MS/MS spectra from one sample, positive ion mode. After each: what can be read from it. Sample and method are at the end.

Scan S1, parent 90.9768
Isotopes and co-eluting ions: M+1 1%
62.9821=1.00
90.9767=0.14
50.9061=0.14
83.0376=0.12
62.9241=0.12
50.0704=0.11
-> Reads as inorganic or metal-containing ion. Estimated probability 0.65. Retention 0.6 min. CE 35.

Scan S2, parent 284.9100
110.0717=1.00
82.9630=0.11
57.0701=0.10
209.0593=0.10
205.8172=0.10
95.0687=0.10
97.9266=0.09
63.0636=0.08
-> Reads as inorganic or metal-containing ion. This scan alone may not settle the call. Estimated probability 0.78. Retention 0.7 min. CE 35.

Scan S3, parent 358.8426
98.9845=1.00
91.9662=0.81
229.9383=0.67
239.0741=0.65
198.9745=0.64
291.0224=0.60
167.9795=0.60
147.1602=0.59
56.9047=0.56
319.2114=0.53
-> Reads as inorganic or metal-containing ion. Estimated probability 0.65. Retention 0.7 min. CE 35.

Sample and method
Sample origin: Vibrio cholerae
MS platform: Thermo Fusion Orbitrap
Sample: method: rp pos; material: bacterial cells; strain: N16961 background; sample source: Bacterial origin; factor: mutanat
Study: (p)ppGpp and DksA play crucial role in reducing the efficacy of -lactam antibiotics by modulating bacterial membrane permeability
